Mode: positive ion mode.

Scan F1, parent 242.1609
59.0497:4[C3H7O+] 70.0655:12 84.9598:5 87.0442:89[C4H7O2+] 89.0598:4[C4H9O2+] 95.0493:4 112.0870:15 131.0705:8[C6H11O3+] 143.0944:4 157.0174:5 175.0967:100[C8H15O4+ (loss of CH9NO2)] 176.1000:11 193.1072:5[C8H17O5+ (loss of CH7NO)] 193.1384:5
What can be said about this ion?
C9H24NO6+; most likely C9H20O6 as [M+NH4]+. No structure assigned. (p = 0.77). Retention time: 42 s.

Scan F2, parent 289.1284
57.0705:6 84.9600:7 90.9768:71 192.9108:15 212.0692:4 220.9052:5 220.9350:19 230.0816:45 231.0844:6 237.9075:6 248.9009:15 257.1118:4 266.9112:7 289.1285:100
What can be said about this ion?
Fragments with one fitting formula: 57.0705 C4H9+. Retention time: 44 s.

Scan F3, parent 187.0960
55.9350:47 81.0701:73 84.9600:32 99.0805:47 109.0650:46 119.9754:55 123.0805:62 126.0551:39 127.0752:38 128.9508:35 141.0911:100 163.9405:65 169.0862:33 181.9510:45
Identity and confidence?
Composition C9H15O4+; not identified further. This scan alone may not settle the call. Retention time: 44 s.

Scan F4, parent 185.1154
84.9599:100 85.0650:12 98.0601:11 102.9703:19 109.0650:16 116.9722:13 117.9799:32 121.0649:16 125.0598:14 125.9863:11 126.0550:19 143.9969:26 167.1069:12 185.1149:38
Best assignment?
Unknown. Retention time: 45 s.

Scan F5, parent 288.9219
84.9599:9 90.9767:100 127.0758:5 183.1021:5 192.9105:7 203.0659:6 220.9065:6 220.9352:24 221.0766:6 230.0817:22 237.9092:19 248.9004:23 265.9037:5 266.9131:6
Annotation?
Reads as inorganic or metal-containing ion. (p = 0.80). Retention time: 46 s.

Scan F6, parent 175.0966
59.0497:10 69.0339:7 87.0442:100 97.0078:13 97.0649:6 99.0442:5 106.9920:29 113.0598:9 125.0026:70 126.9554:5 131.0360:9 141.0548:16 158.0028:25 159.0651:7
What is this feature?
C8H15O4+; most likely C8H14O4 as [M+H]+. No structure assigned. Much of the strong signal is not assigned to this ion. Retention time: 48 s.

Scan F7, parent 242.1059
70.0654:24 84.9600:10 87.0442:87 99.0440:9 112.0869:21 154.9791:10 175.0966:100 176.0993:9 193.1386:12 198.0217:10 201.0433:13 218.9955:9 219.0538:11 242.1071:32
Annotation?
Fragments with one fitting formula: 70.0654 C4H8N+. Commonly read as 70.0654 (proline immonium), though other structures fit. Ranked ion formulas (unconfirmed): C8H20NO5S+ 0.30. Retention time: 49 s.

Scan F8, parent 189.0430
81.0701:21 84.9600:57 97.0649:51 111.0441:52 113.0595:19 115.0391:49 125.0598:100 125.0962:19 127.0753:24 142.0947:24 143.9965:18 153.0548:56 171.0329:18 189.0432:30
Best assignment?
Mass differences fit H2O to 171.0329. Fragments with one fitting formula: 81.0701 C6H9+. Retention time: 50 s.

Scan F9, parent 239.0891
59.0497:12[C3H7O+] 73.0288:16[C3H5O2+] 87.0441:4[C4H7O2+] 89.0598:100[C4H9O2+] 105.0336:31[C7H5O+] 133.0860:38[C6H13O3+] 139.0752:5[C8H11O2+] 144.0806:5 149.0594:4[C9H9O2+ (loss of CH7NaO3)] 162.0914:5 163.0755:35[C10H11O2+ (loss of H5NaO3)] 177.1121:5 195.1228:30 239.0889:79[C10H16NaO5+ precursor]
Which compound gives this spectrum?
Best ion formula, uncertain: C10H16NaO5+. This scan alone may not settle the call. (p = 0.80). Retention time: 51 s.

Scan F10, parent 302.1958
62.0605:7[C2H8NO+] 81.0701:6[C6H9+] 84.0810:3 102.0915:100[C5H12NO+] 103.0947:6 123.1169:28[C9H15+] 124.1201:2 128.1069:3 302.1958:64[C15H28NO5+ precursor]
Best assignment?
Tentatively CC1(C)CC(OC(=O)CCC(=O)O)CC(C)(C)N1CCO (C15H27NO5, [M+H]+). (p = 0.66). Retention time: 51 s.
Possible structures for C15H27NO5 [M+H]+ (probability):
- CC1(C)CC(OC(=O)CCC(=O)O)CC(C)(C)N1CCO, p=0.66
- CC1(C)CC(O)CC(C)(C)N1CCOC(=O)CCC(=O)O, p=0.05
- CCON1C(C)(C)CC(OC(=O)CCC(=O)O)CC1(C)C, p=0.04
- CC(O)N1C(C)(C)CC(OC(=O)CCC(=O)O)CC1(C)C, p=0.03
- not listed, p=0.22

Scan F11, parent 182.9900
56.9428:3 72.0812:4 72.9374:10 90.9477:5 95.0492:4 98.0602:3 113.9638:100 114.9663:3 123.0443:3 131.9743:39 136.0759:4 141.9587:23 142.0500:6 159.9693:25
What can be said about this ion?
Reads as inorganic or metal-containing ion. This scan alone may not settle the call. (p = 0.78). Retention time: 51 s.

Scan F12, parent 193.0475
58.0656:31 59.0497:12[C3H7O+] 87.0443:32[C4H7O2+] 99.0441:25[C5H7O2+ (loss of C3H3NaO2)] 107.9598:6 133.0647:6 135.0441:100[C8H7O2+ (loss of H3NaO2)] 141.9703:11 142.9784:13 149.0598:6 161.0599:6 164.9848:6 168.9776:6 170.9730:45
Best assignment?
C8H10NaO4+; most likely C8H10O4 as [M+Na]+. No structure assigned. Another ion of the same compound would help confirm this. (p = 0.81). Retention time: 54 s.

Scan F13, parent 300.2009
87.0443:98[C4H7O2+] 89.0599:100[C4H9O2+] 131.0703:23[C6H11O3+] 133.0861:62[C6H13O3+] 139.1232:6 177.1123:9 183.0645:4 194.9623:5 219.1231:46[C10H19O5+ (loss of C2H11NO2)] 232.9295:4 237.1331:19[C10H21O6+ (loss of C2H9NO)] 239.1498:5[C10H23O6+ (loss of C2H7NO)] 283.1454:5 283.1748:40[C12H27O7+ (loss of NH3)]
Identity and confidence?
Likely Hexaethylene glycol, OCCOCCOCCOCCOCCOCCO (C12H26O7, [M+NH4]+). Likely class: Organooxygen compounds. (p = 0.81). Retention time: 56 s.
Possible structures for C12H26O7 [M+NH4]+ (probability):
- Hexaethylene glycol, OCCOCCOCCOCCOCCOCCO, p=0.81
- not listed, p=0.19

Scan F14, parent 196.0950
73.0288:18[C3H5O2+] 89.0599:100[C4H9O2+] 93.0698:9[C7H9+] 95.0491:9[C6H7O+] 109.0649:9[C7H9O+ (loss of CH6NNaO2)] 133.0861:23[C6H13O3+ (loss of C2H2NNa)] 137.0601:10[C8H9O2+ (loss of H6NNaO)] 138.0662:15 146.0026:8 149.9618:11 151.0396:8 172.9777:11 179.1201:10 196.0945:31[C8H15NNaO3+ precursor]
Which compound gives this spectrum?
Best ion formula, uncertain: C8H15NNaO3+. Another ion of the same compound would help confirm this. (p = 0.83). Retention time: 57 s.

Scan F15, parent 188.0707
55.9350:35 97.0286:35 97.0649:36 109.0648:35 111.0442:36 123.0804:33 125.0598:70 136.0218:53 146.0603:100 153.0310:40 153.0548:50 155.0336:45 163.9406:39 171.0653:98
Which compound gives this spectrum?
Composition C11H10NO2+; not identified further. Much of the strong signal is not assigned to this ion. Retention time: 59 s.

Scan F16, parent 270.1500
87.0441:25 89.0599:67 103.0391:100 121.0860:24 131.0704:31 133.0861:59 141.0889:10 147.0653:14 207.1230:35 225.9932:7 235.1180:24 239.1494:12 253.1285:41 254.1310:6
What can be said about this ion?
Best ion formula, uncertain: C17H20NO2+. This spectrum alone may not be enough to confirm it. Much of the strong signal is not assigned to this ion. Retention time: 61 s.

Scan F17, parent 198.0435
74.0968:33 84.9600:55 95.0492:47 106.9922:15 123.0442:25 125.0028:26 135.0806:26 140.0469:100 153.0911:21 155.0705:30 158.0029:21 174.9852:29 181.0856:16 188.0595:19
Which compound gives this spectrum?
Fragments with one fitting formula: 74.0968 C4H12N+. Retention time: 64 s.

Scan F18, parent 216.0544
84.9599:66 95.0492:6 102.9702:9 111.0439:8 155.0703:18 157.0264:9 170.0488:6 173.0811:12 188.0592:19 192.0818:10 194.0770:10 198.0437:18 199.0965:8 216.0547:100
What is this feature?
Reads as calcium adduct ion (CaC8H13N2ONa+). (p = 0.56). Retention time: 65 s.

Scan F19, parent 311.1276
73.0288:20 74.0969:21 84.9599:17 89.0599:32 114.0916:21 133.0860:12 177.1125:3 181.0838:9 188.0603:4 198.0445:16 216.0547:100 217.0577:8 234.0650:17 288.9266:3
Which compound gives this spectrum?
Fragments with one fitting formula: 114.0916 C6H12NO+, 89.0599 C4H9O2+, 74.0969 C4H12N+, 73.0288 C3H5O2+. Commonly read as 89.0599 (polyethylene glycol unit), though other structures fit. Retention time: 65 s.

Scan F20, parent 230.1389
86.0966:18 90.0914:8 97.0650:29[C6H9O+] 99.0442:8[C5H7O2+] 114.0915:95 115.0948:100 116.0708:32 116.0969:63 130.1226:17 133.1013:24[C10H13+ (loss of CH7NO4)] 135.0800:8[C9H11O+ (loss of C2H9NO3)] 139.0753:8[C8H11O2+ (loss of C3H9NO2)] 175.1125:15 193.1228:12
Which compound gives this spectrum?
Best ion formula, uncertain: C11H20NO4+. (p = 0.61). Retention time: 65 s.

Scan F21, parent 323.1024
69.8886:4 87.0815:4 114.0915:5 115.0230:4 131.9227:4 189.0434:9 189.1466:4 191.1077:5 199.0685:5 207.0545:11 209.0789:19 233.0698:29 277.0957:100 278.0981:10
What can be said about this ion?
Reads as metal adduct ion. (p = 0.70). Retention time: 66 s.

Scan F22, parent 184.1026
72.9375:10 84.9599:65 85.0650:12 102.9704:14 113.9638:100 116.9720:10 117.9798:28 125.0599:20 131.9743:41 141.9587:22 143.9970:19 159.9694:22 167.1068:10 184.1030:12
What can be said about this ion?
Not annotated. Retention time: 66 s.

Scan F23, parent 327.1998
73.0287:14[C3H5O2+] 84.9598:4 87.0445:9[C4H7O2+] 89.0598:100[C4H9O2+] 98.9840:4 114.0916:23 133.0860:56[C6H13O3+] 177.1118:16[C8H17O4+] 204.9341:5 214.9188:3 232.9281:26 250.9382:14 283.1738:21[C12H27O7+ (loss of C2H4O)] 299.1057:7
What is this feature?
Tentatively heptaethylene glycol, OCCOCCOCCOCCOCCOCCOCCO (C14H30O8, [M+H]+). Likely class: Organooxygen compounds. (p = 0.56). Retention time: 66 s.
Possible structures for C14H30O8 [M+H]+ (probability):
- heptaethylene glycol, OCCOCCOCCOCCOCCOCCOCCO, p=0.56
- not listed, p=0.44

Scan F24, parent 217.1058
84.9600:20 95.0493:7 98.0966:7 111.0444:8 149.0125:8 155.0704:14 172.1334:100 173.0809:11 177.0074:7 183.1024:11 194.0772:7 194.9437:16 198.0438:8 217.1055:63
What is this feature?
Fragments with one fitting formula: 111.0444 C6H7O2+, 98.0966 C6H12N+. Retention time: 68 s.

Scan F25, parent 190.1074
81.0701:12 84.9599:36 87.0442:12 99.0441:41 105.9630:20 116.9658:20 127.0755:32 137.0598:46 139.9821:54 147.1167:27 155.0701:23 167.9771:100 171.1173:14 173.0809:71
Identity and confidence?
C8H16NO4+; most likely C8H12O4 as [M+NH4]+. No structure assigned. Much of the strong signal is not assigned to this ion. Retention time: 71 s.

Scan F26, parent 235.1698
57.0705:18[C4H9+] 84.9600:8 107.0857:7[C8H11+] 141.0912:8[C8H13O2+ (loss of C7H10)] 153.0911:8[C9H13O2+ (loss of C6H10)] 155.1065:32[C9H15O2+ (loss of C6H8)] 173.0815:7 173.1178:8 179.1072:22[C11H15O2+ (loss of C4H8)] 181.0860:9 189.0435:8 199.0963:7 217.1063:10 235.1694:100[C15H23O2+ precursor]
Annotation?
Tentatively 3,5-Ditert-butyl-4-hydroxybenzaldehyde, CC(C)(C)c1cc(C=O)cc(C(C)(C)C)c1O or a related isomer (C15H22O2, [M+H]+). (p = 0.56). Retention time: 72 s.
Possible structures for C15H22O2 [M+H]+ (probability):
- 3,5-Ditert-butyl-4-hydroxybenzaldehyde, CC(C)(C)c1cc(C=O)cc(C(C)(C)C)c1O, p=0.39
- 3,5-Di-tert-butylsalicylaldehyde, CC(C)(C)c1cc(C=O)c(O)c(C(C)(C)C)c1, p=0.35
- not listed, p=0.26

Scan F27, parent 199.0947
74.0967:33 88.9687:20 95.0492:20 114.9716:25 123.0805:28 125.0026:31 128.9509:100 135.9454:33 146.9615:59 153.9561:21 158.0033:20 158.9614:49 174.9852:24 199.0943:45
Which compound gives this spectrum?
Best ion formula, uncertain: C8H16NaO4+. Another ion of the same compound would help confirm this. Much of the strong signal is not assigned to this ion. Retention time: 72 s.

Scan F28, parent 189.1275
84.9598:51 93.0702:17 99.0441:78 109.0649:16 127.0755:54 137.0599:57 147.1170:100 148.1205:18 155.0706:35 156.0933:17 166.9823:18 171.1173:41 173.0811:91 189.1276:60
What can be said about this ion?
Best ion formula, uncertain: C13H17O+. Much of the strong signal is not assigned to this ion. Retention time: 73 s.

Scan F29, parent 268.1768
73.0288:100[C3H5O2+] 83.0493:15[C5H7O+] 89.0598:80[C4H9O2+] 95.0855:13[C7H11+] 99.0442:12[C5H7O2+] 101.0595:15[C5H9O2+] 109.0643:13[C7H9O+] 123.0805:11[C8H11O+] 133.0856:42[C6H13O3+] 209.0794:19 220.9061:16 232.9270:12 245.0103:52 251.1266:13
Annotation?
Best ion formula, uncertain: C11H26NO6+. This scan alone may not settle the call. (p = 0.87). Retention time: 76 s.
Possible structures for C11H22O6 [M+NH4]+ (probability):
- 3-[2-[2-[2-(2-hydroxyethoxy)ethoxy]ethoxy]ethoxy]propanal, O=CCCOCCOCCOCCOCCO, p=0.21
- CCOCCOCCOCCOCCOC=O (in silico), p=0.05
- 2-[2-[2-[2-(oxiran-2-ylmethoxy)ethoxy]ethoxy]ethoxy]ethanol, OCCOCCOCCOCCOCC1CO1, p=0.03
- not listed, p=0.71

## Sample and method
Sample origin: Homo sapiens
MS platform: Q Exactive
Method: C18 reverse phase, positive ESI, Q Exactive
Time: day 7
Extract: ethanol-water (9:1)
Material: oral cavity swab
Accession: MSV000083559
